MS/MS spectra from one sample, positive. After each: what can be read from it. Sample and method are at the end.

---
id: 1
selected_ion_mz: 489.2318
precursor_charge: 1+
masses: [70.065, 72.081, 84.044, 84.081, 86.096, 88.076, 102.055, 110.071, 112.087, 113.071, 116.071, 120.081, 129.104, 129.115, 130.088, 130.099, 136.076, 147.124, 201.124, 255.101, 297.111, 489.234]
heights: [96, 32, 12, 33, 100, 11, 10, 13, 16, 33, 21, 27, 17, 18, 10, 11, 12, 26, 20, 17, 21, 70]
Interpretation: Low-mass fragments fit 147.124 C5H15N4O+, 120.081 C8H10N+, 116.071 C5H10NO2+, 113.071 C5H9N2O+, 102.055 C4H8NO2+, 88.076 C4H10NO+, 86.096 C5H12N+, 84.081 C5H10N+, 84.044 C4H6NO+, 72.081 C4H10N+, 70.065 C4H8N+. RT 2.6 min.

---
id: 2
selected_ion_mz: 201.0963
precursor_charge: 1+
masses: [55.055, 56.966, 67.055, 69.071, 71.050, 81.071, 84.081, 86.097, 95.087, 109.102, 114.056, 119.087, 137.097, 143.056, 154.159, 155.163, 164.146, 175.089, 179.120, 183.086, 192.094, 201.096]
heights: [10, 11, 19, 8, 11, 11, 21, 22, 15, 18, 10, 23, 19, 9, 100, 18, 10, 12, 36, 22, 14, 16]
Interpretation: Neutral losses: H2O to 183.086. Low-mass fragments fit 109.102 C8H13+, 95.087 C7H11+, 81.071 C6H9+, 71.050 C4H7O+, 69.071 C5H9+, 67.055 C5H7+, 55.055 C4H7+. RT 2.6 min.

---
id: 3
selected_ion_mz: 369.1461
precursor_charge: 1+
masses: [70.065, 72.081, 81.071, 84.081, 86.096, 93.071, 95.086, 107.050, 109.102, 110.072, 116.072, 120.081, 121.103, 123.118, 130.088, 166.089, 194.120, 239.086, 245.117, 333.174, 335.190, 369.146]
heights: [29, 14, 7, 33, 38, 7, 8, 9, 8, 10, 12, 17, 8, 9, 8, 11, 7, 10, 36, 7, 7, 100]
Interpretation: Low-mass fragments fit 123.118 C9H15+, 120.081 C8H10N+, 116.072 C5H10NO2+, 109.102 C8H13+, 107.050 C7H7O+, 95.086 C7H11+, 93.071 C7H9+, 86.096 C5H12N+, 84.081 C5H10N+, 81.071 C6H9+, 72.081 C4H10N+, 70.065 C4H8N+. RT 2.8 min.

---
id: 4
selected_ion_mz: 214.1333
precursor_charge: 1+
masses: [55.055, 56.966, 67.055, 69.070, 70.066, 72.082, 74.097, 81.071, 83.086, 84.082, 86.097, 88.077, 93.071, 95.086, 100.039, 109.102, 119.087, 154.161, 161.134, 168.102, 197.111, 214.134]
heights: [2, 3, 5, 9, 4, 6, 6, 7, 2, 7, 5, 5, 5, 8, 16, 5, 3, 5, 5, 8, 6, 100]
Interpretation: Ion formula probably C13H16N3+. (p = 0.53). RT 2.9 min.
Assigned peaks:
55.055 = C4H7+
67.055 = C5H7+
69.070 = C5H9+
70.066 = C4H8N+
72.082 = C4H10N+
81.071 = C6H9+
83.086 = C6H11+
84.082 = C5H10N+
86.097 = C5H12N+
93.071 = C7H9+
95.086 = C7H11+
109.102 = C8H13+
119.087 = C9H11+ (C4H5N3 lost)
214.134 = C13H16N3+ (precursor)

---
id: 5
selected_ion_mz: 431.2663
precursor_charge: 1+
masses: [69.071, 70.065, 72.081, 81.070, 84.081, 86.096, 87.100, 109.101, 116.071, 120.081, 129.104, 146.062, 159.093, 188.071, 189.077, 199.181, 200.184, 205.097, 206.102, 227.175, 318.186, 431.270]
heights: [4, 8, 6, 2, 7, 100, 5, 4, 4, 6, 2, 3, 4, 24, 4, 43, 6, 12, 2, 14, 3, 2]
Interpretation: C23H35N4O4+; most likely C23H34N4O4 as [M+H]+. No structure assigned. Likely class: Polypeptides. (p = 0.99). RT 2.9 min.
Assigned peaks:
70.065 = C4H8N+
72.081 = C4H10N+
84.081 = C5H10N+
86.096 = C5H12N+
109.101 = C8H13+
120.081 = C8H10N+
188.071 = C11H10NO2+
199.181 = C11H23N2O+
205.097 = C11H13N2O2+
227.175 = C12H23N2O2+
431.270 = C23H35N4O4+ (precursor)
Candidates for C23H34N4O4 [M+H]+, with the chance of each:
0.17 CC(C)CC(N)C(=O)NC(CC(C)C)C(=O)NC(Cc1c[nH]c2ccccc12)C(=O)O
0.12 CCC(C)C(N)C(=O)NC(CC(C)C)C(=O)NC(Cc1c[nH]c2ccccc12)C(=O)O
0.10 CCC(C)C(NC(=O)C(N)CC(C)C)C(=O)NC(Cc1c[nH]c2ccccc12)C(=O)O
0.08 CCC(C)C(N)C(=O)NC(C(=O)NC(Cc1c[nH]c2ccccc12)C(=O)O)C(C)CC
0.53 not listed

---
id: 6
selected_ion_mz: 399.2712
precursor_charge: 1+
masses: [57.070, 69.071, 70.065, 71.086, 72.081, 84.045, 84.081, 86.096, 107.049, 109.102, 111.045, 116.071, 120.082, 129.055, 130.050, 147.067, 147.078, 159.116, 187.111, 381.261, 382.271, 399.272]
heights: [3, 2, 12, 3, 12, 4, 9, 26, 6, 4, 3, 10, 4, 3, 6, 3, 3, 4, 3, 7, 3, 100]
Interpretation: Neutral losses: H2O to 381.261. Low-mass fragments fit 130.050 C5H8NO3+, 120.082 C8H10N+, 116.071 C5H10NO2+, 109.102 C8H13+, 86.096 C5H12N+, 84.081 C5H10N+, 84.045 C4H6NO+, 72.081 C4H10N+, 71.086 C5H11+, 70.065 C4H8N+, 69.071 C5H9+, 57.070 C4H9+. RT 3.1 min.

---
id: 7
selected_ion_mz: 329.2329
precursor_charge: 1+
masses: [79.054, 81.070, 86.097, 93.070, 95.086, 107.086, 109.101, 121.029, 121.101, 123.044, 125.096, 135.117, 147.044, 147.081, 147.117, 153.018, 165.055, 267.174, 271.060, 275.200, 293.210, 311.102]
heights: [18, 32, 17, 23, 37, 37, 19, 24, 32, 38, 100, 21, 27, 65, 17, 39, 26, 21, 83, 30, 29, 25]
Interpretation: Neutral losses: 2 H2O to 293.210, 3 H2O to 275.200. Low-mass fragments fit 135.117 C10H15+, 121.101 C9H13+, 109.101 C8H13+, 107.086 C8H11+, 95.086 C7H11+, 93.070 C7H9+, 86.097 C5H12N+, 81.070 C6H9+, 79.054 C6H7+. RT 3.1 min.

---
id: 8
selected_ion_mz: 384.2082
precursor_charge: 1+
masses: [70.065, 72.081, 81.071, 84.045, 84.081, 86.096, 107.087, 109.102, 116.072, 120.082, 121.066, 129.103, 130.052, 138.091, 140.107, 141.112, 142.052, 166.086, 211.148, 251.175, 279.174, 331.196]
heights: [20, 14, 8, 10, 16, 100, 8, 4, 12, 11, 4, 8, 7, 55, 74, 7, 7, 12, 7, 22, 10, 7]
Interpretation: Low-mass fragments fit 129.103 C6H13N2O+, 116.072 C5H10NO2+, 107.087 C8H11+, 86.096 C5H12N+, 84.081 C5H10N+, 84.045 C4H6NO+, 81.071 C6H9+, 72.081 C4H10N+, 70.065 C4H8N+. Ranked ion formulas (unconfirmed): C22H27FN3O2+ (97% of fragment height). RT 3.2 min.

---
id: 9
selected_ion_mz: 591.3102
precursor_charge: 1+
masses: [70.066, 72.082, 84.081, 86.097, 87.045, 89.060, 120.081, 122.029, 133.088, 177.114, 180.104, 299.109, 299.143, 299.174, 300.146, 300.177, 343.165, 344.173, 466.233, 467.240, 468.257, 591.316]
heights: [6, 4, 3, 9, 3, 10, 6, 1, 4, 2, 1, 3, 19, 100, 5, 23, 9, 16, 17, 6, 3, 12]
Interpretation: Low-mass fragments fit 120.081 C8H10N+, 89.060 C4H9O2+, 86.097 C5H12N+, 70.066 C4H8N+. RT 3.5 min.

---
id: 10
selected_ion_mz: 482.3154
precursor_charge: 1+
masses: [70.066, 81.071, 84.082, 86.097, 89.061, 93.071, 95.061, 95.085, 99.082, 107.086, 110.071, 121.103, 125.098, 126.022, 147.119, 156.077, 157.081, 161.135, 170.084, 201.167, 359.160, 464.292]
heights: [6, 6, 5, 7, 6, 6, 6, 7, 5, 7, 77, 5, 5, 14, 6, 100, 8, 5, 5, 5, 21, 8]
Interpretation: Low-mass fragments fit 107.086 C8H11+, 99.082 C6H11O+, 95.085 C7H11+, 95.061 C5H7N2+, 93.071 C7H9+, 89.061 C4H9O2+, 86.097 C5H12N+, 81.071 C6H9+, 70.066 C4H8N+. RT 3.5 min.

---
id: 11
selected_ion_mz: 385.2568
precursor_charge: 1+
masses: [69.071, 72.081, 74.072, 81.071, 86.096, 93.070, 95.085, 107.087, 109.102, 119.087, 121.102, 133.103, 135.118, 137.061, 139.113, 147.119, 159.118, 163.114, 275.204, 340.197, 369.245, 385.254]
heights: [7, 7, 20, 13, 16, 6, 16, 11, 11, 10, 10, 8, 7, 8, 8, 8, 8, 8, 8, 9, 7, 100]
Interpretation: Low-mass fragments fit 135.118 C10H15+, 121.102 C9H13+, 119.087 C9H11+, 109.102 C8H13+, 107.087 C8H11+, 95.085 C7H11+, 93.070 C7H9+, 86.096 C5H12N+, 81.071 C6H9+, 74.072 C2H8N3+, 72.081 C4H10N+, 69.071 C5H9+. RT 3.6 min.

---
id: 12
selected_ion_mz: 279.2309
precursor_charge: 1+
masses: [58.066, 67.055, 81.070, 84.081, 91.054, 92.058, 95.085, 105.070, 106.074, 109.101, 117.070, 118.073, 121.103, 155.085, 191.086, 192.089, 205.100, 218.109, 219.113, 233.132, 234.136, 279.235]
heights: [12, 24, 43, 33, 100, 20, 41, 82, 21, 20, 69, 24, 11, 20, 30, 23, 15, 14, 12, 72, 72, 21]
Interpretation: Low-mass fragments fit 109.101 C8H13+, 105.070 C8H9+, 95.085 C7H11+, 91.054 C7H7+, 81.070 C6H9+, 67.055 C5H7+, 58.066 C3H8N+. RT 3.7 min.

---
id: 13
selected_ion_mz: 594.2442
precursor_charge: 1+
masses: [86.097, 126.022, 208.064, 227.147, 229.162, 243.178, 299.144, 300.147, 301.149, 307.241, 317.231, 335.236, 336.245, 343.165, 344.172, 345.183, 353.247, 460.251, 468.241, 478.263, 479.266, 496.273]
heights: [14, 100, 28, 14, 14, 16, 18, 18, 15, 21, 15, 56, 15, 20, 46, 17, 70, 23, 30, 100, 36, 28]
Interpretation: C26H44NO10S2+; most likely C26H43NO10S2 as [M+H]+. No structure assigned. Likely class: Steroids and steroid derivatives. (p = 0.77). RT 3.7 min.
Assigned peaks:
86.097 = C5H12N+
126.022 = C2H8NO3S+
208.064 = C7H14NO4S+
227.147 = C13H23OS+
229.162 = C13H25OS+
243.178 = C14H27OS+
299.144 = C22H19O+
307.241 = C23H31+
335.236 = C24H31O+
353.247 = C24H33O2+
460.251 = C22H38NO9+
496.273 = C26H42NO6S+ (H2O4S lost)

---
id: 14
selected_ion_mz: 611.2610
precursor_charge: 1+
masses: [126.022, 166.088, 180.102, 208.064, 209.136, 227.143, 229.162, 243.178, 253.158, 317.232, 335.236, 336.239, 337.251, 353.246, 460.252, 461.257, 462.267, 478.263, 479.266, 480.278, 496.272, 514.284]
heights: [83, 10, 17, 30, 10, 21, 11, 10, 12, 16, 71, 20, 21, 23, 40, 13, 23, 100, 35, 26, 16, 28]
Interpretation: C26H47N2O10S2+; most likely C26H43NO10S2 as [M+NH4]+. No structure assigned. (p = 0.81). RT 3.9 min.
Assigned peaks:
126.022 = C2H8NO3S+
166.088 = C6H16NO2S+
180.102 = C10H14NO2+
208.064 = C7H14NO4S+
209.136 = C13H21S+
227.143 = C16H19O+
229.162 = C13H25OS+
243.178 = C14H27OS+
462.267 = C22H40NO9+
514.284 = C26H44NO7S+ (H3NO3S lost)

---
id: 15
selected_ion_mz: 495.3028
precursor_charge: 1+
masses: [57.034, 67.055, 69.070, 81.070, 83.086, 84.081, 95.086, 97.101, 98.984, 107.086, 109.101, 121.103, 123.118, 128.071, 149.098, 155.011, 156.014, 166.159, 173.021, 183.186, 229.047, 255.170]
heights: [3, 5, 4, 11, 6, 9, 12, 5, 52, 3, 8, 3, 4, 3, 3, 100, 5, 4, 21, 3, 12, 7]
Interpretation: Low-mass fragments fit 109.101 C8H13+, 97.101 C7H13+, 95.086 C7H11+, 84.081 C5H10N+, 83.086 C6H11+, 81.070 C6H9+, 67.055 C5H7+. RT 4.4 min.

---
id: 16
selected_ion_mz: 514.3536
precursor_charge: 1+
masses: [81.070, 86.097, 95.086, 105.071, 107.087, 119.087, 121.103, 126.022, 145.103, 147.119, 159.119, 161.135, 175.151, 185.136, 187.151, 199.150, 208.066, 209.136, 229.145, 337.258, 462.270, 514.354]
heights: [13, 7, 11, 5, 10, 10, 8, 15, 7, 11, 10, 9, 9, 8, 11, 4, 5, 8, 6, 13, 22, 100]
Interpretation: Ion formula probably C31H48NO5+. Another ion of the same compound would help confirm this. RT 4.5 min.

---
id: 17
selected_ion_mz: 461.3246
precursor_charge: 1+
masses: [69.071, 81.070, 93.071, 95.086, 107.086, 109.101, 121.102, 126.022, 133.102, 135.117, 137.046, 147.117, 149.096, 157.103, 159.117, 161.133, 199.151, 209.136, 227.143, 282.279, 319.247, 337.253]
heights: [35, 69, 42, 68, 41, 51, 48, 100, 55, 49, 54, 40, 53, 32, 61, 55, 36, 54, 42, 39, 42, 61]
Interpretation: Low-mass fragments fit 161.133 C12H17+, 159.117 C12H15+, 147.117 C11H15+, 135.117 C10H15+, 133.102 C10H13+, 121.102 C9H13+, 109.101 C8H13+, 107.086 C8H11+, 95.086 C7H11+, 93.071 C7H9+, 81.070 C6H9+, 69.071 C5H9+. RT 4.7 min.

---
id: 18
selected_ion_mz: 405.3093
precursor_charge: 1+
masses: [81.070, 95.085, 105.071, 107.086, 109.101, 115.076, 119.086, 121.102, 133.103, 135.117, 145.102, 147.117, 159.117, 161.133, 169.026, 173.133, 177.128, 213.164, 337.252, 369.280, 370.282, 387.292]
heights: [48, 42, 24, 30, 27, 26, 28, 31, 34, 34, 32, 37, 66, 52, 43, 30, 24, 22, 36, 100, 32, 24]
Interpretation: Ion formula probably C27H42NaO+. Another ion of the same compound would help confirm this. (p = 0.52). RT 4.7 min.
Assigned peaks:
81.070 = C6H9+
95.085 = C7H11+
105.071 = C8H9+
107.086 = C8H11+
109.101 = C8H13+
119.086 = C9H11+
121.102 = C9H13+
135.117 = C10H15+
145.102 = C11H13+
147.117 = C11H15+
159.117 = C12H15+
161.133 = C12H17+
173.133 = C13H17+
177.128 = C12H17O+
213.164 = C16H21+

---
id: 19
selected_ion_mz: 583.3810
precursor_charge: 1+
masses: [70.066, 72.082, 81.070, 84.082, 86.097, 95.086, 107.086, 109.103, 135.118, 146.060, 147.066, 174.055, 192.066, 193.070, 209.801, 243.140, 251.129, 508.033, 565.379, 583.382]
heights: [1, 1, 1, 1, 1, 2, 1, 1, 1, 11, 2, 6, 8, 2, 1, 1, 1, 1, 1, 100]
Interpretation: The ion is C30H56NaO9+. Another ion of the same compound would help confirm this. RT 4.8 min.

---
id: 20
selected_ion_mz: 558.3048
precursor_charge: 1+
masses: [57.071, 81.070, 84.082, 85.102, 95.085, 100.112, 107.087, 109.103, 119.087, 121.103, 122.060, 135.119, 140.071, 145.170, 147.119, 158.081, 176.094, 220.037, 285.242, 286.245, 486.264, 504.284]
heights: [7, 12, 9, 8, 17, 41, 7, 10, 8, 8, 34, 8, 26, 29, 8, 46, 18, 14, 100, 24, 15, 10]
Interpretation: Low-mass fragments fit 145.170 C8H21N2+, 119.087 C9H11+, 109.103 C8H13+, 107.087 C8H11+, 100.112 C6H14N+, 95.085 C7H11+, 85.102 C6H13+, 84.082 C5H10N+, 81.070 C6H9+, 57.071 C4H9+. RT 4.9 min.

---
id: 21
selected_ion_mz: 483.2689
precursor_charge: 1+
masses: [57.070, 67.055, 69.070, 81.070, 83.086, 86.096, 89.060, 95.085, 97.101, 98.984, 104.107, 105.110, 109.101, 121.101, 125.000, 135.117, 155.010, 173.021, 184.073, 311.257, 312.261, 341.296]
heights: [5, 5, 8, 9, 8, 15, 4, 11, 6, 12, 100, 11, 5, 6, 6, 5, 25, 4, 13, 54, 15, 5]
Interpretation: Low-mass fragments fit 135.117 C10H15+, 121.101 C9H13+, 109.101 C8H13+, 104.107 C5H14NO+, 97.101 C7H13+, 95.085 C7H11+, 86.096 C5H12N+, 83.086 C6H11+, 81.070 C6H9+, 69.070 C5H9+, 67.055 C5H7+. RT 5.2 min.

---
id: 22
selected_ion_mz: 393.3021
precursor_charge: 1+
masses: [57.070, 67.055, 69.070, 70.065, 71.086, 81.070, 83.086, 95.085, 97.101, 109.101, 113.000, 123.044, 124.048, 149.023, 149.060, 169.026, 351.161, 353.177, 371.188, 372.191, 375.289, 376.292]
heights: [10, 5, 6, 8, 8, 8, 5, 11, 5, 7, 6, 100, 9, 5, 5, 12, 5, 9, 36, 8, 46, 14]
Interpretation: C24H41O4+; most likely C24H40O4 as [M+H]+. No structure assigned. (p = 0.88). RT 5.5 min.
Assigned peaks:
57.070 = C4H9+
67.055 = C5H7+
69.070 = C5H9+
71.086 = C5H11+
81.070 = C6H9+
83.086 = C6H11+
95.085 = C7H11+
97.101 = C7H13+
109.101 = C8H13+
123.044 = C7H7O2+
149.023 = C8H5O3+
149.060 = C9H9O2+
375.289 = C24H39O3+ (H2O lost)
Candidates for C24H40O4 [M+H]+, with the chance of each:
0.07 O=C(O)CCCCCCCCCCCCCCCCCc1cc(O)cc(O)c1 (in silico)
0.06 Dihydromerulinic acid A, CCCCCCCCCCCCCCCCCc1cc(O)cc(O)c1C(=O)O
0.03 18-(2,6-dihydroxyphenyl)octadecanoic acid, O=C(O)CCCCCCCCCCCCCCCCCc1c(O)cccc1O
0.84 not listed

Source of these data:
Species: Mus musculus
MS platform: Q-Exactive
Preparation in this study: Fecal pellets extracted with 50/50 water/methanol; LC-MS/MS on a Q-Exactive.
Sample: cage: 8; dose: 6 weeks; setting: On counter; genotype: LDLR knockout; treatment: room air control; material: feces; latitude and longitude as deposited: 32.84 N, 117.26 W; medium: high-fat diet; extract: 50/50 water/methanol; time: collection 1
Dataset: Mouse Fecal Metabolites
